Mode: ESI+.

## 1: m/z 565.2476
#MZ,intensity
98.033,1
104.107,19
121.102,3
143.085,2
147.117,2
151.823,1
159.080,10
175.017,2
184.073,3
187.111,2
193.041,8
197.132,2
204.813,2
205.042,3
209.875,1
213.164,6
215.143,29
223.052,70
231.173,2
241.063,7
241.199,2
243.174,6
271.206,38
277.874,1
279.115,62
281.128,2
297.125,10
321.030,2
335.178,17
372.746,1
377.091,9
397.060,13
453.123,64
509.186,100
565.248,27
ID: Best ion formula, uncertain: C29H43O7P2+. RT 12.4 min.
Assigned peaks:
  159.080 C11H11O+
  213.164 C16H21+
  215.143 C15H19O+
  223.052 C11H12O3P+
  241.063 C11H14O4P+
  243.174 C17H23O+
  271.206 C19H27O+
  279.115 C15H20O3P+
  297.125 C15H22O4P+
  335.178 C19H28O3P+
  377.091 C15H23O7P2+ loss of C14H20
  397.060 C17H19O7P2+ loss of C12H24
  453.123 C21H27O7P2+ loss of C8H16
  509.186 C25H35O7P2+ loss of C4H8
  565.248 C29H43O7P2+ (precursor)

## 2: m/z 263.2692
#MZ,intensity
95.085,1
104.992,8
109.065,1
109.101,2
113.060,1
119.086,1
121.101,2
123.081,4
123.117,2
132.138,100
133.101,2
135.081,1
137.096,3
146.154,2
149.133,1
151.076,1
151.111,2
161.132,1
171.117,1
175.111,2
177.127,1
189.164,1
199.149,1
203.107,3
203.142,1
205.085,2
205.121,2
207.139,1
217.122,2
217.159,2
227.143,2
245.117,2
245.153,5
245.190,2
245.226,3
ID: Best ion formula, uncertain: C14H35N2O2+. RT 12.5 min.
Assigned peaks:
  132.138 C7H18NO+ loss of C7H17NO

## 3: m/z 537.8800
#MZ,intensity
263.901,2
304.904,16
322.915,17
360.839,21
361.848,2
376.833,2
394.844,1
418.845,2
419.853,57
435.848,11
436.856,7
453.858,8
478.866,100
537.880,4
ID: Likely inorganic or metal-containing ion. RT 12.7 min.

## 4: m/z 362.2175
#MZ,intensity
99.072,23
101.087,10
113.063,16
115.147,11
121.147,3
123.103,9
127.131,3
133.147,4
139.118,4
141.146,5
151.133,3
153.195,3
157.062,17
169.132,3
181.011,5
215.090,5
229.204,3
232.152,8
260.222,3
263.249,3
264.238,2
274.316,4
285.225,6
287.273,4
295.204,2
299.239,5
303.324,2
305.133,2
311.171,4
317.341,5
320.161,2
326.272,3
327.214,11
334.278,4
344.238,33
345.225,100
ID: Ion formula C17H32NO7+; adduct and structure open. A better scan would help confirm this. RT 12.5 min.

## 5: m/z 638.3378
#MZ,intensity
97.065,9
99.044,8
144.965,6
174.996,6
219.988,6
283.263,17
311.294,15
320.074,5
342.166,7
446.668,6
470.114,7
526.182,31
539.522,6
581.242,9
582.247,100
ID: Best ion formula, uncertain: C33H54NO7P2+. This ion alone may not settle the call. Some main peaks are unassigned, so the spectrum may be mixed. RT 12.2 min.

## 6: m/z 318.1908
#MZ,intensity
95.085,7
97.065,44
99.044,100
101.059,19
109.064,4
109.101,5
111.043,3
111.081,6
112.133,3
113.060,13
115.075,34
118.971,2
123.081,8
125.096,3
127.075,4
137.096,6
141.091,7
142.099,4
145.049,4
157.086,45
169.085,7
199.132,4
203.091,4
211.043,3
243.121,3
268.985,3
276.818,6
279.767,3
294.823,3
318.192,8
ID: C15H28NO6+; most likely C15H24O6 as [M+NH4]+. No structure assigned. RT 12.7 min.
Assigned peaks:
  95.085 C7H11+
  97.065 C6H9O+
  99.044 C5H7O2+
  101.059 C5H9O2+
  109.064 C7H9O+
  109.101 C8H13+
  111.081 C7H11O+
  113.060 C6H9O2+
  115.075 C6H11O2+
  123.081 C8H11O+ loss of C7H17NO5
  127.075 C7H11O2+ loss of C8H17NO4
  137.096 C9H13O+ loss of C6H15NO5
  141.091 C8H13O2+ loss of C7H15NO4
  145.049 C6H9O4+ loss of C9H19NO2
  157.086 C8H13O3+ loss of C7H15NO3
  169.085 C9H13O3+ loss of C6H15NO3
  318.192 C15H28NO6+ (precursor)
Chance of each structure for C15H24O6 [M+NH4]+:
  CC=COC1C(C2COC(C)(C)O2)OC2OC(C)(C)OC21, p=0.11
  something else, p=0.89

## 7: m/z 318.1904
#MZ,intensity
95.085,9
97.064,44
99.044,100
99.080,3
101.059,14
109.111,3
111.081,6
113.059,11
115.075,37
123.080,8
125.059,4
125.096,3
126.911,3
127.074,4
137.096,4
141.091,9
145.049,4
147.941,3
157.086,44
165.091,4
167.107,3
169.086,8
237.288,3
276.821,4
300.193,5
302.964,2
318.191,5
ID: C15H28NO6+; most likely C15H24O6 as [M+NH4]+. No structure assigned. RT 12.5 min.
Assigned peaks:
  95.085 C7H11+
  97.064 C6H9O+
  99.044 C5H7O2+
  101.059 C5H9O2+
  111.081 C7H11O+
  113.059 C6H9O2+
  115.075 C6H11O2+
  123.080 C8H11O+ loss of C7H17NO5
  125.059 C7H9O2+ loss of C8H19NO4
  141.091 C8H13O2+ loss of C7H15NO4
  157.086 C8H13O3+ loss of C7H15NO3
  165.091 C10H13O2+ loss of C5H15NO4
  169.086 C9H13O3+ loss of C6H15NO3
  318.191 C15H28NO6+ (precursor)
Chance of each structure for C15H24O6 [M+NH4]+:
  CC=COC1C(C2COC(C)(C)O2)OC2OC(C)(C)OC21, p=0.11
  something else, p=0.89

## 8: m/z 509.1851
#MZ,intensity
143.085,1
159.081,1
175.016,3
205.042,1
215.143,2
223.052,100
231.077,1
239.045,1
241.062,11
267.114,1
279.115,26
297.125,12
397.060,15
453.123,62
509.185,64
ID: Likely metal adduct ion. RT 12.5 min.

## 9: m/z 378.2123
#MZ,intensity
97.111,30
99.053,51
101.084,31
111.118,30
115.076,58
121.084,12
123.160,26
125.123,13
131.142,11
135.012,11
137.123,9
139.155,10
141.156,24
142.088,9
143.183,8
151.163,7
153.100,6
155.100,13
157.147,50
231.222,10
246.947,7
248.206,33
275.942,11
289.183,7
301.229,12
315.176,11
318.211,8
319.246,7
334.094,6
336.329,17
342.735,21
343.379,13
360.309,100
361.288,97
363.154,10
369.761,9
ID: Best ion formula, uncertain: C17H32NO8+. A better scan would help confirm this. RT 12.7 min.

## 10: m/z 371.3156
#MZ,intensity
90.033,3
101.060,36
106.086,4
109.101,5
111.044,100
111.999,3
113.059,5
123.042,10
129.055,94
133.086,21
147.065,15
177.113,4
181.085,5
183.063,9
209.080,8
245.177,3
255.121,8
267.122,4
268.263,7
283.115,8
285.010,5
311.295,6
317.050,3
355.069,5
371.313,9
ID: Tentatively Di(2-ethylhexyl) adipate, CCCCC(CC)COC(=O)CCCCC(=O)OCC(CC)CCCC (C22H42O4, [M+H]+). Class: Fatty Acyls. RT 12.2 min.
Assigned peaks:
  101.060 C5H9O2+
  109.101 C8H13+
  111.044 C6H7O2+
  113.059 C6H9O2+
  129.055 C6H9O3+
  147.065 C6H11O4+
  311.295 C20H39O2+ loss of C2H4O2
  371.313 C22H43O4+ (precursor)
Chance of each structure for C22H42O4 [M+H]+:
  Di(2-ethylhexyl) adipate, CCCCC(CC)COC(=O)CCCCC(=O)OCC(CC)CCCC, p=0.67
  Dioctyl adipate, CCCCCCCCOC(=O)CCCCC(=O)OCCCCCCCC, p=0.11
  something else, p=0.22

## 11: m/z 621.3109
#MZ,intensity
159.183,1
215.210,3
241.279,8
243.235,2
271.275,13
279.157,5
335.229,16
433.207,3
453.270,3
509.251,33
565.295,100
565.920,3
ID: Ion formula C33H51O7P2+; adduct and structure open. A better scan would help confirm this. Some main peaks are unassigned, so the spectrum may be mixed. RT 12.2 min.

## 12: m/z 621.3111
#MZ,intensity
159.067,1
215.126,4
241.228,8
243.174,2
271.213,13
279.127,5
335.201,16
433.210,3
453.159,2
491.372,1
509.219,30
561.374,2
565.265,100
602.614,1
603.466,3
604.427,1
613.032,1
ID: Ion formula C33H51O7P2+; adduct and structure open. A better scan would help confirm this. RT 12.6 min.

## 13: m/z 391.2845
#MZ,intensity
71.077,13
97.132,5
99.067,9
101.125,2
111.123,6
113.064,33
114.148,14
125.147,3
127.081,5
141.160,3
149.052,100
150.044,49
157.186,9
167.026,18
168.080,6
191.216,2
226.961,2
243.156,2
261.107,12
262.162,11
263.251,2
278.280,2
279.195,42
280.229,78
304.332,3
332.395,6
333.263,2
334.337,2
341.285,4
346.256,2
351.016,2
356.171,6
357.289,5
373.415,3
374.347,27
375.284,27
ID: Best ion formula, uncertain: C24H39O4+. A better scan would help confirm this. Some main peaks are unassigned, so the spectrum may be mixed. RT 12.2 min.

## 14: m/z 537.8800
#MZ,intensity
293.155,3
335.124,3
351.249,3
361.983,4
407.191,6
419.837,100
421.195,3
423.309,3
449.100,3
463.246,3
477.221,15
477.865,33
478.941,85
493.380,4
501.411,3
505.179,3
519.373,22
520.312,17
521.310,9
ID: Likely inorganic or metal-containing ion. A better scan would help confirm this. RT 12.5 min.

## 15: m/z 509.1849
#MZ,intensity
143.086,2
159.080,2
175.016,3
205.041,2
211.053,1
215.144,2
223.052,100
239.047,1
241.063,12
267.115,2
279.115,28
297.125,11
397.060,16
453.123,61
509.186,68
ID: Likely metal adduct ion. RT 12.3 min.

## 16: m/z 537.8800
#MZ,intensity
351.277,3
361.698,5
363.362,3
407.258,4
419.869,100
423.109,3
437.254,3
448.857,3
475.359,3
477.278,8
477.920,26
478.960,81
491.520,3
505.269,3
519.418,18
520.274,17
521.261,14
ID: Likely inorganic or metal-containing ion. A better scan would help confirm this. RT 12.7 min.

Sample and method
Source: Homo sapiens
MS platform: LTQ Velos ETD
This injection: clinical group: undiagnosed disease network participant (proband or relative); method: LC-MS/MS lipidomics, positive mode; material: blood plasma
Dataset: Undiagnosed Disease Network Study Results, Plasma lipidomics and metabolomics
